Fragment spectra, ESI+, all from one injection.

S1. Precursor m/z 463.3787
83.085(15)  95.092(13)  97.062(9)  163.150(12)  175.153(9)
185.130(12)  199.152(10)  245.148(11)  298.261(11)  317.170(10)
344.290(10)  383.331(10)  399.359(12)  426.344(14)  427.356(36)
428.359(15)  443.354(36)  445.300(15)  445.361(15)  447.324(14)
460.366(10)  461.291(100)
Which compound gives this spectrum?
Best ion formula, uncertain: C29H51O4+. Some main peaks are unassigned, so the spectrum may be mixed. Observed at 6.4 min.

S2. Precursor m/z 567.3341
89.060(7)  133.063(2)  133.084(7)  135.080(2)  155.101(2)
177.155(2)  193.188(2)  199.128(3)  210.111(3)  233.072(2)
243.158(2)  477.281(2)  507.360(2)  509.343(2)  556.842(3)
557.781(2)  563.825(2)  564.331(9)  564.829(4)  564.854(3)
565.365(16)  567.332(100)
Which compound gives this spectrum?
By mass alone: 135.080 C9H11O+, 89.060 C4H9O2+. Observed at 6.8 min.

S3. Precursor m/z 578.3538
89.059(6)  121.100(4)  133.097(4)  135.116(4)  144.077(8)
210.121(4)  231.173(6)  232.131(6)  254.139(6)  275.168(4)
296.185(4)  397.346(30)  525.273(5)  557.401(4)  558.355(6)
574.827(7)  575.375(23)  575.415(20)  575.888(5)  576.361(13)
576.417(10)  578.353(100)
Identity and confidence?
By mass alone: 135.116 C10H15+, 133.097 C5H13N2O2+, 89.059 C4H9O2+. Observed at 6.8 min.

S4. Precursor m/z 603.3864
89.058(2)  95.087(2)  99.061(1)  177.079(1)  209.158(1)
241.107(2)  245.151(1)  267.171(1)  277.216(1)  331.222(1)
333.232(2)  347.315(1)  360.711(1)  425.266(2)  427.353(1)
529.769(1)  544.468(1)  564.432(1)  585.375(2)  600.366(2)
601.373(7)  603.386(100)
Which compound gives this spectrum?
Best ion formula, uncertain: C33H56NaO8+. Observed at 6.6 min.

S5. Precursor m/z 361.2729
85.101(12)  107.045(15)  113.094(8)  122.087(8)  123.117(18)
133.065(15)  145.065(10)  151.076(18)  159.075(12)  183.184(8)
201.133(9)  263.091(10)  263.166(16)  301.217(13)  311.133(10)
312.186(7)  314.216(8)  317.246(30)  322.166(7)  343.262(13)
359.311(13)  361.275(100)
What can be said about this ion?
Best ion formula, uncertain: C23H37O3+. Observed at 6.7 min.

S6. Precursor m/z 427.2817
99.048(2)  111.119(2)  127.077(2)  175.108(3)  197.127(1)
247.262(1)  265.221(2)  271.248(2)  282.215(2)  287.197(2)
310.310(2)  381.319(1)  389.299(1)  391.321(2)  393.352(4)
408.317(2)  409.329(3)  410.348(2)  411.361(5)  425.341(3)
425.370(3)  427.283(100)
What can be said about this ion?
Unknown. Observed at 6.7 min.

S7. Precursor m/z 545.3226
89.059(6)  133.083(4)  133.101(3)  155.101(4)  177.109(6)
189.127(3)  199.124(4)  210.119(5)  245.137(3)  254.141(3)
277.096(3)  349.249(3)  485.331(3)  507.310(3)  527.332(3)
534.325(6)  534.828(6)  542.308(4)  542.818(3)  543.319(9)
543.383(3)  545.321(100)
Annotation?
By mass alone: 133.101 C10H13+, 89.059 C4H9O2+. Observed at 6.8 min.

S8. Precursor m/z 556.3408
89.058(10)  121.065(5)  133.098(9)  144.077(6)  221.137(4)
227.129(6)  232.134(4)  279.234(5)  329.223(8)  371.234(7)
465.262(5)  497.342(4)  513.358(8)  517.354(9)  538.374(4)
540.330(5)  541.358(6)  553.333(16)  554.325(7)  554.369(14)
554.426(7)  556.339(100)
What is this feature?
By mass alone: 144.077 C5H10N3O2+, 121.065 C8H9O+. Observed at 6.8 min.

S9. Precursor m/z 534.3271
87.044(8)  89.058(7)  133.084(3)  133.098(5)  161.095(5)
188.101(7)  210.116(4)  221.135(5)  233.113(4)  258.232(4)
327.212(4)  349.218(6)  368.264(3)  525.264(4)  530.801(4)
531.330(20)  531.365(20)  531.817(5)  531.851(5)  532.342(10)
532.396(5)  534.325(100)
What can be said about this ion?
By mass alone: 87.044 C4H7O2+. Observed at 6.8 min.

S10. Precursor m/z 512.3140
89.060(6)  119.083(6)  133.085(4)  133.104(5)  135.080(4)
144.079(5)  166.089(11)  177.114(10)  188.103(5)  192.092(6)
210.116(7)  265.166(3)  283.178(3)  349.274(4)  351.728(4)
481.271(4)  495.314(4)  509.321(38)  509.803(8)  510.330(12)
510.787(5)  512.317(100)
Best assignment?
Mass differences fit CH5N to 481.271. By mass alone: 89.060 C4H9O2+. Observed at 6.8 min.

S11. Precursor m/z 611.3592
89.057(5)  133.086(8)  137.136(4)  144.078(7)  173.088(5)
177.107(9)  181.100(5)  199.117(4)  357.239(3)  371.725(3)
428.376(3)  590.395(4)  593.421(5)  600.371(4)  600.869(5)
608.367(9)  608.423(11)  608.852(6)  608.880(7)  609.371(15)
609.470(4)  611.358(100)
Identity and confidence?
By mass alone: 133.086 C6H13O3+. Observed at 6.7 min.

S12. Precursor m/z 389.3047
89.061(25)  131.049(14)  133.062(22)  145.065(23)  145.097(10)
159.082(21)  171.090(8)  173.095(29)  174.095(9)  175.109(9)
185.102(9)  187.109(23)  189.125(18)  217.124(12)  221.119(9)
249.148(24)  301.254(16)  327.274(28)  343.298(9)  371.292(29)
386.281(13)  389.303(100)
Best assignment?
The ion is C25H41O3+. Observed at 7.0 min.

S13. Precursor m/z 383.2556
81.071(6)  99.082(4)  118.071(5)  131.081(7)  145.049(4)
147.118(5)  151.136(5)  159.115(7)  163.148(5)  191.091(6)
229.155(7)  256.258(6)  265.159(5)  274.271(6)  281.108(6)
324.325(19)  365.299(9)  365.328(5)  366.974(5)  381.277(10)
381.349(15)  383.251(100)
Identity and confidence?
By mass alone: 163.148 C12H19+, 131.081 C5H11N2O2+. Observed at 6.7 min.

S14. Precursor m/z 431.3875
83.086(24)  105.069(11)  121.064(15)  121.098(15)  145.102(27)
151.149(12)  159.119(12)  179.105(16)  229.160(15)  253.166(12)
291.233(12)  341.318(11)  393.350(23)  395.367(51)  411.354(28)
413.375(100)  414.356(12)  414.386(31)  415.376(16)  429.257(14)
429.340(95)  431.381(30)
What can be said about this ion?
The ion is C29H51O2+. Observed at 6.7 min.

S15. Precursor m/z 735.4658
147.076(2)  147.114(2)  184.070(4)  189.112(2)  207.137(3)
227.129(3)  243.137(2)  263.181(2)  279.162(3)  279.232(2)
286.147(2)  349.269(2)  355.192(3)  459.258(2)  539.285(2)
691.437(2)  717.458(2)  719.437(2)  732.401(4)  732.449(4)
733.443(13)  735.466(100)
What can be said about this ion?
By mass alone: 147.076 C5H11N2O3+. Observed at 6.5 min.

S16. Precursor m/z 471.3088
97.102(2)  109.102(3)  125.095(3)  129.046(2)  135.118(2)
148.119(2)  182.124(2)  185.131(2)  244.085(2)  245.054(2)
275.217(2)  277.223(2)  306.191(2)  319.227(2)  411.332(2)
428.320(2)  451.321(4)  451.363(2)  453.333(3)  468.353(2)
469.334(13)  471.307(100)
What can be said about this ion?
By mass alone: 109.102 C8H13+, 97.102 C7H13+. Observed at 6.6 min.

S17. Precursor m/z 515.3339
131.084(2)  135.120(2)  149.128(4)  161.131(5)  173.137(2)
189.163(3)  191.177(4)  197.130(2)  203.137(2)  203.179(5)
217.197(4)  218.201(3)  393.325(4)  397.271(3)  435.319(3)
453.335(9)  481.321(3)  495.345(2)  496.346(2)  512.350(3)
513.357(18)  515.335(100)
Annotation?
Best ion formula, uncertain: C29H48NaO6+. Observed at 6.6 min.

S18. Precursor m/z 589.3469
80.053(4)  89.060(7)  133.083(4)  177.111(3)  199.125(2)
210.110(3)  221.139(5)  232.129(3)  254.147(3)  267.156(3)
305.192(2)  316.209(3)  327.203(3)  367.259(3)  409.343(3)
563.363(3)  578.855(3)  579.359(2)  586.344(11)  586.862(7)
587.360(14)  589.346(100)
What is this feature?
By mass alone: 89.060 C4H9O2+. Observed at 6.8 min.

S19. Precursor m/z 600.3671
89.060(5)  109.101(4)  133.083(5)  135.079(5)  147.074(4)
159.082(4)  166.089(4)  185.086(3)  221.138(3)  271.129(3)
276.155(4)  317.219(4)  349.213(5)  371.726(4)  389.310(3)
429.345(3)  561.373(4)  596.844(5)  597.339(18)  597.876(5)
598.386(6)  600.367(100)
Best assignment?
By mass alone: 109.101 C8H13+, 89.060 C4H9O2+. Observed at 6.8 min.

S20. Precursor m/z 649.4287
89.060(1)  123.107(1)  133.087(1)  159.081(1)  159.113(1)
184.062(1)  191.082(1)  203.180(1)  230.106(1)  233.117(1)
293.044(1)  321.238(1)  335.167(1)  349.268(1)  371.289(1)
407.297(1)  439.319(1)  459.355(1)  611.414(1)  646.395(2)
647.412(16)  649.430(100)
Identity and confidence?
By mass alone: 159.113 C7H15N2O2+, 89.060 C4H9O2+. Observed at 6.4 min.

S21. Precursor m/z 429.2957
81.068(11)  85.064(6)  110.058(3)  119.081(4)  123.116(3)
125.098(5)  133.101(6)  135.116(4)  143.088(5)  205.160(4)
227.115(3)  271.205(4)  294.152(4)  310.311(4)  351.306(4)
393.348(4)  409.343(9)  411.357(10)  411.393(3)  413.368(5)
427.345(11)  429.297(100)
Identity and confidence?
By mass alone: 135.116 C10H15+, 133.101 C10H13+, 123.116 C9H15+, 119.081 C4H11N2O2+. Observed at 6.5 min.

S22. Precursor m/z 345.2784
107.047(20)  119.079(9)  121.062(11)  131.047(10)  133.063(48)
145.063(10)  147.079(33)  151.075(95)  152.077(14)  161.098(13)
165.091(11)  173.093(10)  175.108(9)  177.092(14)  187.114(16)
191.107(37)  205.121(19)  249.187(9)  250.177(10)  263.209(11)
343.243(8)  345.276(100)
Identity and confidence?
Unassigned. Observed at 7.0 min.
